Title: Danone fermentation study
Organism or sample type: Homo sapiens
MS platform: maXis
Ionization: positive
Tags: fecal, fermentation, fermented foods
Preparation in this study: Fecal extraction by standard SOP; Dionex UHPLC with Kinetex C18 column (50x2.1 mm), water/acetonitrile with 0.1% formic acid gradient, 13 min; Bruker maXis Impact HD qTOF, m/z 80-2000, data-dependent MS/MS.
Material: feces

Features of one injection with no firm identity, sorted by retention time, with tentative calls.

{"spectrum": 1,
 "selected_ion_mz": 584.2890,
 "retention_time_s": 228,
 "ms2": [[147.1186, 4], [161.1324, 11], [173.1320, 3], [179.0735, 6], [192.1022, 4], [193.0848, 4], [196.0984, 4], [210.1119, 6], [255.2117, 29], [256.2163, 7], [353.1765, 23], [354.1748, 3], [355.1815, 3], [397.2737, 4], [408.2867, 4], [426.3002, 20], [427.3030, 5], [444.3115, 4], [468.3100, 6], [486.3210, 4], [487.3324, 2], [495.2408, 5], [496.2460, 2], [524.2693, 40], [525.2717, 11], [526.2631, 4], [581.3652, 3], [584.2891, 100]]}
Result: Small ions: 173.1320 C13H17+, 161.1324 C12H17+.

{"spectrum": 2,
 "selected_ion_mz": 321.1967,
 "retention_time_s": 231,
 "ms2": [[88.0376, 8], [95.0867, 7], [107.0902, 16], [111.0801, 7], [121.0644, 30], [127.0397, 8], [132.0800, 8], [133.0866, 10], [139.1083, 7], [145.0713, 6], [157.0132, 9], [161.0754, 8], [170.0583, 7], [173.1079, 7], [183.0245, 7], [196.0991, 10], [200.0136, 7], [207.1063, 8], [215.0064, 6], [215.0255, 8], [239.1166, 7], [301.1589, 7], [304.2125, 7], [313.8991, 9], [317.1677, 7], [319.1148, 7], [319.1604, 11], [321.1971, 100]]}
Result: Small ions: 121.0644 C8H9O+, 111.0801 C7H11O+.

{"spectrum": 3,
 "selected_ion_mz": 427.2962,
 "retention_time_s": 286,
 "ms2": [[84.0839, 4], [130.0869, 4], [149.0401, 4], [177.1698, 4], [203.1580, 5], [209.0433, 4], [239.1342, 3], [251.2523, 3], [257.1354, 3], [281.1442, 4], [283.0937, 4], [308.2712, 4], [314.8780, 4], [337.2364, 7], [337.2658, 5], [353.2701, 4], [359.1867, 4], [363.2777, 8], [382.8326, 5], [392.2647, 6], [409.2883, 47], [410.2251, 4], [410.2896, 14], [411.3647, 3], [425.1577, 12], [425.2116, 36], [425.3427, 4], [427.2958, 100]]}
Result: Best ion formula, uncertain: C26H39N2O3+. This scan alone may not settle the call.

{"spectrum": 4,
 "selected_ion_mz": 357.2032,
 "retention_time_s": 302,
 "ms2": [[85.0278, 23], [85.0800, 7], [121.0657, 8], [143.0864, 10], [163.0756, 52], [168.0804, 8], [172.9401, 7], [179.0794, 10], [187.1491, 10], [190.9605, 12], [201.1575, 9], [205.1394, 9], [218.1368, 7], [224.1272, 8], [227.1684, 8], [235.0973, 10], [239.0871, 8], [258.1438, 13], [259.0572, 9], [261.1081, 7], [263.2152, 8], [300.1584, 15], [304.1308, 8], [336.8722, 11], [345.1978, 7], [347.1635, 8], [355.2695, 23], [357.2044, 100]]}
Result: Best ion formula, uncertain: C20H30NaO4+. Another ion of the same compound would help confirm this.

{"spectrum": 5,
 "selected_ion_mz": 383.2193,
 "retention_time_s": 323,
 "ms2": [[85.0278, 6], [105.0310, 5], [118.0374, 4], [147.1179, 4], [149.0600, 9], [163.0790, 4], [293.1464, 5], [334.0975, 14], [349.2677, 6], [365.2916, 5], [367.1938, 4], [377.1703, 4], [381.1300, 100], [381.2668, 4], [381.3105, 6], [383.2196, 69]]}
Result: Best ion formula, uncertain: C22H32NaO4+.

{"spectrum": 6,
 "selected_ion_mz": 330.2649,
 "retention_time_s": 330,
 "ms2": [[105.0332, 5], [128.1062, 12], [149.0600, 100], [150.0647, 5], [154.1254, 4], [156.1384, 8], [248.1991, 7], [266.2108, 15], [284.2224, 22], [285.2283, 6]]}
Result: Best ion formula, uncertain: C18H36NO4+. Another ion of the same compound would help confirm this. Confidence 0.59.
Peak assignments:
- m/z 105.0332 C7H5O+
- m/z 149.0600 C9H9O2+
- m/z 156.1384 C9H18NO+
- m/z 266.2108 C16H28NO2+
- m/z 284.2224 C16H30NO3+

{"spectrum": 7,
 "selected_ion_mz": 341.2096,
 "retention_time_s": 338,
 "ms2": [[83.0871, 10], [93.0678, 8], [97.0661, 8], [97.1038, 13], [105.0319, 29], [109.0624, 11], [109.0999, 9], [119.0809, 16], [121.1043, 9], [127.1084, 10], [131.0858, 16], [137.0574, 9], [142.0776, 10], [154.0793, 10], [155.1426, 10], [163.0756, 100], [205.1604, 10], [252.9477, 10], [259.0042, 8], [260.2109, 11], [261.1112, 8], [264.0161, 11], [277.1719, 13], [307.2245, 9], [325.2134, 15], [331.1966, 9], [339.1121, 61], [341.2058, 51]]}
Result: Small ions: 155.1426 C10H19O+, 131.0858 C10H11+, 119.0809 C4H11N2O2+.

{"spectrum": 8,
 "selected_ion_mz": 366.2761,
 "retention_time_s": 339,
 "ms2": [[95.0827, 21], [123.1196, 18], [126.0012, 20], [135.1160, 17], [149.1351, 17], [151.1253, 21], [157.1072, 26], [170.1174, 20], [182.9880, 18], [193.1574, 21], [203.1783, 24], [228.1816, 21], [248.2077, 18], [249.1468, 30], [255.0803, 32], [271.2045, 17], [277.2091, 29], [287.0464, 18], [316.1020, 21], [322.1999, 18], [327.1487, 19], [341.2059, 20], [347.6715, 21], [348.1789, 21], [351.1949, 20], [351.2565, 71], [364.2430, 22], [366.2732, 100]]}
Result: Small ions: 170.1174 C9H16NO2+.
